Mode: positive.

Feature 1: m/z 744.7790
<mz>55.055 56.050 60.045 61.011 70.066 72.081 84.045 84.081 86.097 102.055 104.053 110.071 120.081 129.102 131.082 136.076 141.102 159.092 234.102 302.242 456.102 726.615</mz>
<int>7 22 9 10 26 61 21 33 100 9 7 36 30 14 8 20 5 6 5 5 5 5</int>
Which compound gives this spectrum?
Fragments with one fitting formula: 159.092 C10H11N2+, 136.076 C8H10NO+, 131.082 C5H11N2O2+, 129.102 C6H13N2O+, 120.081 C8H10N+, 110.071 C5H8N3+, 102.055 C4H8NO2+, 86.097 C5H12N+, 84.081 C5H10N+, 84.045 C4H6NO+, 72.081 C4H10N+, 70.066 C4H8N+, 60.045 C2H6NO+, 56.050 C3H6N+, 55.055 C4H7+. Observed at 3.8 min.

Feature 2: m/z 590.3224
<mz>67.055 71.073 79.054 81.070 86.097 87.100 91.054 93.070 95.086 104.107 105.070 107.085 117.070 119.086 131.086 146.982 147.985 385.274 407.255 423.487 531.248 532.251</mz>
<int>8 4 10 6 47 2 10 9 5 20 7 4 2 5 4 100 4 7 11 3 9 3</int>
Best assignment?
Tentatively the lipid LPC 22:6 (C30H50NO7P, [M+Na]+). Observed at 4.9 min.
Peaks: 531.248: C27H41NaO7P+ (loss of C3H9N); 407.255: C18H41NaO6P+; 385.274: C25H37O3+; 146.982: C2H5NaO4P+; 119.086: C9H11+; 107.085: C8H11+; 105.070: C8H9+; 104.107: C5H14NO+; 95.086: C7H11+; 93.070: C7H9+; 91.054: C7H7+; 86.097: C5H12N+; 81.070: C6H9+; 79.054: C6H7+; 67.055: C5H7+

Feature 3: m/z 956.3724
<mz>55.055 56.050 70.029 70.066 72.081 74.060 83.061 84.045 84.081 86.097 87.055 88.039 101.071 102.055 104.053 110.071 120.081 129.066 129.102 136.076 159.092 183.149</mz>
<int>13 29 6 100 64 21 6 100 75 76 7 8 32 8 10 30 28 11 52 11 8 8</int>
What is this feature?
Fragments with one fitting formula: 159.092 C10H11N2+, 136.076 C8H10NO+, 129.102 C6H13N2O+, 129.066 C5H9N2O2+, 120.081 C8H10N+, 110.071 C5H8N3+, 102.055 C4H8NO2+, 101.071 C4H9N2O+, 88.039 C3H6NO2+, 87.055 C3H7N2O+, 86.097 C5H12N+, 84.081 C5H10N+, 84.045 C4H6NO+, 83.061 C4H7N2+, 74.060 C3H8NO+, 72.081 C4H10N+, 70.066 C4H8N+, 70.029 C3H4NO+, 56.050 C3H6N+, 55.055 C4H7+. Observed at 4.1 min.

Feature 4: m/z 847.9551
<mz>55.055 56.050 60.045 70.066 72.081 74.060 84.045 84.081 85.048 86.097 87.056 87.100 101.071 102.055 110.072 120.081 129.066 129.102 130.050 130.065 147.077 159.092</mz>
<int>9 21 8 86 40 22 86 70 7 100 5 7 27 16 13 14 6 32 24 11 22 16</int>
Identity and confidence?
Fragments with one fitting formula: 159.092 C10H11N2+, 147.077 C5H11N2O3+, 130.065 C9H8N+, 130.050 C5H8NO3+, 129.102 C6H13N2O+, 129.066 C5H9N2O2+, 120.081 C8H10N+, 110.072 C5H8N3+, 102.055 C4H8NO2+, 101.071 C4H9N2O+, 87.056 C3H7N2O+, 86.097 C5H12N+, 84.081 C5H10N+, 84.045 C4H6NO+, 74.060 C3H8NO+, 72.081 C4H10N+, 70.066 C4H8N+, 60.045 C2H6NO+, 56.050 C3H6N+, 55.055 C4H7+. Observed at 4.5 min.

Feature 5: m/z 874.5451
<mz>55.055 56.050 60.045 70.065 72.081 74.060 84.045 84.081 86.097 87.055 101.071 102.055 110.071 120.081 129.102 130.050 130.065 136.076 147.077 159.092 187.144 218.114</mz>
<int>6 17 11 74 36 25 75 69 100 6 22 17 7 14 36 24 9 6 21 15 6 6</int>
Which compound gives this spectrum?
Fragments with one fitting formula: 159.092 C10H11N2+, 147.077 C5H11N2O3+, 136.076 C8H10NO+, 130.065 C9H8N+, 130.050 C5H8NO3+, 129.102 C6H13N2O+, 120.081 C8H10N+, 110.071 C5H8N3+, 102.055 C4H8NO2+, 101.071 C4H9N2O+, 87.055 C3H7N2O+, 86.097 C5H12N+, 84.081 C5H10N+, 84.045 C4H6NO+, 74.060 C3H8NO+, 72.081 C4H10N+, 70.065 C4H8N+, 60.045 C2H6NO+, 56.050 C3H6N+, 55.055 C4H7+. Observed at 4.1 min.

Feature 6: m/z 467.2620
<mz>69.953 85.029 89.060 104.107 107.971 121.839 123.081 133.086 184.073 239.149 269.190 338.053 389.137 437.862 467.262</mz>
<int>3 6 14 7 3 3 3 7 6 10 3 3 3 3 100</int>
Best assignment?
Fragments with one fitting formula: 133.086 C6H13O3+, 123.081 C8H11O+, 104.107 C5H14NO+, 89.060 C4H9O2+, 85.029 C4H5O2+. Observed at 4.8 min.

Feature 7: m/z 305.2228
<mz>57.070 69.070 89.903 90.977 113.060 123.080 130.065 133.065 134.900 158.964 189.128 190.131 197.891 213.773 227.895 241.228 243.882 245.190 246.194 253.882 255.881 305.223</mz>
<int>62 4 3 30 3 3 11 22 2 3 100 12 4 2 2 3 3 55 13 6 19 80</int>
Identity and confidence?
Ion C18H29N2O2+, likely [M+H]+ of C18H28N2O2; structure open. Observed at 4.3 min.
Peaks: 305.223: C18H29N2O2+ precursor; 245.190: C17H25O+ (loss of CH4N2O); 189.128: C13H17O+; 133.065: C9H9O+; 130.065: C9H8N+; 69.070: C5H9+; 57.070: C4H9+

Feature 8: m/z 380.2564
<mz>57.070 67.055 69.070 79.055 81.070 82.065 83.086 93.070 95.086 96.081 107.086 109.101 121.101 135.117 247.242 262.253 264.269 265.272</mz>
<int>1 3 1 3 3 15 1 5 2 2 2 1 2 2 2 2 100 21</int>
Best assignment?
Likely the lipid SPBP 18:1;O2 (C18H38NO5P, [M+H]+). Much of the strong signal is not assigned to this ion. Observed at 4.6 min.

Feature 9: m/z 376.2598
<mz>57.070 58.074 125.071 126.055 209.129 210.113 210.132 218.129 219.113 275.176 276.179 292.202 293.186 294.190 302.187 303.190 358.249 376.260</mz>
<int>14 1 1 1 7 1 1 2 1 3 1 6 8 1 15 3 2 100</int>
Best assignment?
Likely CC(C)(C)C(=O)Nc1cc(NC(=O)C(C)(C)C)cc(NC(=O)C(C)(C)C)c1 (C21H33N3O3, [M+H]+). Observed at 4.5 min.
Ranked candidates for C21H33N3O3 [M+H]+: CC(C)(C)C(=O)Nc1cc(NC(=O)C(C)(C)C)cc(NC(=O)C(C)(C)C)c1 0.74; not listed 0.26
Peaks: 376.260: C21H34N3O3+ precursor; 358.249: C21H32N3O2+ (loss of H2O); 302.187: C17H24N3O2+ (loss of C4H10O); 293.186: C16H25N2O3+ (loss of C5H9N); 292.202: C16H26N3O2+ (loss of C5H8O); 275.176: C16H23N2O2+; 219.113: C12H15N2O2+; 218.129: C12H16N3O+; 210.113: C11H16NO3+; 209.129: C11H17N2O2+; 126.055: C6H8NO2+; 57.070: C4H9+

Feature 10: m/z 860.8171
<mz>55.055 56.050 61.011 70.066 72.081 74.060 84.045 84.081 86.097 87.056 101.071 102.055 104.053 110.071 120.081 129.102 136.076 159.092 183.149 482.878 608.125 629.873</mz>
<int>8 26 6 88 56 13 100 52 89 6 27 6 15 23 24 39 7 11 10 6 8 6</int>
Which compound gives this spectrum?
Fragments with one fitting formula: 159.092 C10H11N2+, 136.076 C8H10NO+, 129.102 C6H13N2O+, 120.081 C8H10N+, 110.071 C5H8N3+, 102.055 C4H8NO2+, 101.071 C4H9N2O+, 87.056 C3H7N2O+, 86.097 C5H12N+, 84.081 C5H10N+, 84.045 C4H6NO+, 74.060 C3H8NO+, 72.081 C4H10N+, 70.066 C4H8N+, 56.050 C3H6N+, 55.055 C4H7+. Observed at 4.3 min.

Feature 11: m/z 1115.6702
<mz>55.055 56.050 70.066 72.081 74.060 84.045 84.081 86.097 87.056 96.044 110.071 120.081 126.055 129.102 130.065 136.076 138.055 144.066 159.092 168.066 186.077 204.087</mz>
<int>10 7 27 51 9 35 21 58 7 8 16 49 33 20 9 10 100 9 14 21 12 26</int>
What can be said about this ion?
Fragments with one fitting formula: 168.066 C8H10NO3+, 159.092 C10H11N2+, 144.066 C6H10NO3+, 138.055 C7H8NO2+, 136.076 C8H10NO+, 130.065 C9H8N+, 129.102 C6H13N2O+, 126.055 C6H8NO2+, 120.081 C8H10N+, 110.071 C5H8N3+, 96.044 C5H6NO+, 87.056 C3H7N2O+, 86.097 C5H12N+, 84.081 C5H10N+, 84.045 C4H6NO+, 74.060 C3H8NO+, 72.081 C4H10N+, 70.066 C4H8N+, 56.050 C3H6N+, 55.055 C4H7+. Observed at 4.0 min.

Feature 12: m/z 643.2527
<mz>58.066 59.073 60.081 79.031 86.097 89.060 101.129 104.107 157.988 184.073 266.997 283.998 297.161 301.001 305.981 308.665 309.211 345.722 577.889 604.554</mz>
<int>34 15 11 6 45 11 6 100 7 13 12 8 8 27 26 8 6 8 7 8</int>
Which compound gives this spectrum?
Fragments with one fitting formula: 104.107 C5H14NO+, 89.060 C4H9O2+, 86.097 C5H12N+, 60.081 C3H10N+, 58.066 C3H8N+. Observed at 4.9 min.

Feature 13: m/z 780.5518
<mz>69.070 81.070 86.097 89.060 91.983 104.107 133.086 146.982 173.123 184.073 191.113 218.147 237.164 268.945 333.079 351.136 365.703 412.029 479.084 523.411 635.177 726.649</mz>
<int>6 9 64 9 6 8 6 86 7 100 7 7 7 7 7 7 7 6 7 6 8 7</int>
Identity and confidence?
Tentative composition C42H80NNaO8P+. Observed at 4.8 min.
Peaks: 237.164: C18H21+; 146.982: C2H5NaO4P+; 104.107: C5H14NO+; 86.097: C5H12N+; 81.070: C6H9+; 69.070: C5H9+

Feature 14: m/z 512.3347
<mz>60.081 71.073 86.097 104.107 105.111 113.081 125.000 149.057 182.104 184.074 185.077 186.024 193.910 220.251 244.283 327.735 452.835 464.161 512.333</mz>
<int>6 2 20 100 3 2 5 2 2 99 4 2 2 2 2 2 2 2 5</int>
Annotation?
Tentatively the lipid LPC 16:0;O (C24H50NO8P, [M+H]+). Observed at 3.9 min.
Peaks: 512.333: C24H51NO8P+ precursor; 184.074: C5H15NO4P+; 125.000: C2H6O4P+; 104.107: C5H14NO+; 86.097: C5H12N+; 60.081: C3H10N+

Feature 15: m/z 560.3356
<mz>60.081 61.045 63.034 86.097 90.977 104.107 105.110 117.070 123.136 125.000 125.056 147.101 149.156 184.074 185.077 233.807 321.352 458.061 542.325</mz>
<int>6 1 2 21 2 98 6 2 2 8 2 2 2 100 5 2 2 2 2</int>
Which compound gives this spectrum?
Ion C28H51NO8P+, likely [M+H]+ of C28H50NO8P; structure open. Observed at 4.3 min.
Peaks: 184.074: C5H15NO4P+; 125.000: C2H6O4P+; 104.107: C5H14NO+; 86.097: C5H12N+; 60.081: C3H10N+

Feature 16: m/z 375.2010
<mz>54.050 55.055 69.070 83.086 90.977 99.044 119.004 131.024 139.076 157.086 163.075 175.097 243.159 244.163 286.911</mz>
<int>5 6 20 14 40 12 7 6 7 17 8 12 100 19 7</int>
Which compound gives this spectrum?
Ion C18H31O8+, likely [M+H]+ of C18H30O8; structure open. A better scan would help confirm this. Observed at 3.9 min.
Peaks: 243.159: C13H23O4+; 175.097: C8H15O4+; 163.075: C10H11O2+; 157.086: C8H13O3+; 139.076: C8H11O2+; 99.044: C5H7O2+; 83.086: C6H11+; 69.070: C5H9+; 55.055: C4H7+

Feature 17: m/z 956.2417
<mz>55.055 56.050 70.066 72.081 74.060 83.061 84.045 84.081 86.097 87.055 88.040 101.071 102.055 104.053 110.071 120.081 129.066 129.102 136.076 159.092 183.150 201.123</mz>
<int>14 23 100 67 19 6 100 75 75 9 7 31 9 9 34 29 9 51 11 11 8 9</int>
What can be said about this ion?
Fragments with one fitting formula: 159.092 C10H11N2+, 136.076 C8H10NO+, 129.102 C6H13N2O+, 129.066 C5H9N2O2+, 120.081 C8H10N+, 110.071 C5H8N3+, 102.055 C4H8NO2+, 101.071 C4H9N2O+, 88.040 C3H6NO2+, 87.055 C3H7N2O+, 86.097 C5H12N+, 84.081 C5H10N+, 84.045 C4H6NO+, 83.061 C4H7N2+, 74.060 C3H8NO+, 72.081 C4H10N+, 70.066 C4H8N+, 56.050 C3H6N+, 55.055 C4H7+. Observed at 4.2 min.

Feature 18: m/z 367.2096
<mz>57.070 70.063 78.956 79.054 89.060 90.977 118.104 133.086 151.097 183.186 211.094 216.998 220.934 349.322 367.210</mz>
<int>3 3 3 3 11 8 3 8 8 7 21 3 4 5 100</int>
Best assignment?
Ion C18H32NaO6+, likely [M+Na]+ of C18H32O6; structure open. Observed at 4.4 min.
Peaks: 367.210: C18H32NaO6+ precursor; 211.094: C9H16NaO4+; 151.097: C6H15O4+; 133.086: C6H13O3+; 89.060: C4H9O2+; 79.054: C6H7+; 57.070: C4H9+

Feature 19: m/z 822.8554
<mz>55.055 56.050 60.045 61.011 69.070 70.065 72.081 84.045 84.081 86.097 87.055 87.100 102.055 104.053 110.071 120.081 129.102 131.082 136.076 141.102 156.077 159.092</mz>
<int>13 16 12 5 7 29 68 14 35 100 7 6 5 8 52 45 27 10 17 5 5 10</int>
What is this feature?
Fragments with one fitting formula: 159.092 C10H11N2+, 141.102 C7H13N2O+, 136.076 C8H10NO+, 131.082 C5H11N2O2+, 129.102 C6H13N2O+, 120.081 C8H10N+, 110.071 C5H8N3+, 102.055 C4H8NO2+, 87.055 C3H7N2O+, 86.097 C5H12N+, 84.081 C5H10N+, 84.045 C4H6NO+, 72.081 C4H10N+, 70.065 C4H8N+, 69.070 C5H9+, 60.045 C2H6NO+, 56.050 C3H6N+, 55.055 C4H7+. Observed at 3.8 min.

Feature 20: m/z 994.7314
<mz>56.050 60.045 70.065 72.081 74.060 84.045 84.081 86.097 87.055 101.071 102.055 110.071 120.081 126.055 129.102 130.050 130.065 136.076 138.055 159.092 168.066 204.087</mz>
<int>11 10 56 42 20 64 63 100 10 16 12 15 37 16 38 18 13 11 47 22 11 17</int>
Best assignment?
Fragments with one fitting formula: 168.066 C8H10NO3+, 159.092 C10H11N2+, 138.055 C7H8NO2+, 136.076 C8H10NO+, 130.065 C9H8N+, 130.050 C5H8NO3+, 129.102 C6H13N2O+, 126.055 C6H8NO2+, 120.081 C8H10N+, 110.071 C5H8N3+, 102.055 C4H8NO2+, 101.071 C4H9N2O+, 87.055 C3H7N2O+, 86.097 C5H12N+, 84.081 C5H10N+, 84.045 C4H6NO+, 74.060 C3H8NO+, 72.081 C4H10N+, 70.065 C4H8N+, 60.045 C2H6NO+, 56.050 C3H6N+. Observed at 4.2 min.

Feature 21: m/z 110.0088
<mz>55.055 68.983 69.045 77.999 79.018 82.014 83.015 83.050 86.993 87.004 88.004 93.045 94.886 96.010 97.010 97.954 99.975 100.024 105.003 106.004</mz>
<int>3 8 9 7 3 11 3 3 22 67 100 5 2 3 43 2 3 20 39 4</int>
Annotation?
Likely magnesium adduct ion: MgC3H4NO2+. A better scan would help confirm this. Observed at 3.8 min.

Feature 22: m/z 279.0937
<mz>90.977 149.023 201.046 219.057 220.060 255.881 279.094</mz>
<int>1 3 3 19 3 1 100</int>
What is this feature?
Tentative composition C18H16OP+. Observed at 4.0 min.

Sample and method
Sample origin: Mus musculus
Acquired on: Q Exactive
Method: C18 positive mode DDA Q Exactive
Material: serum
Title: Maternal Infant Mouse Antibiotics
Repository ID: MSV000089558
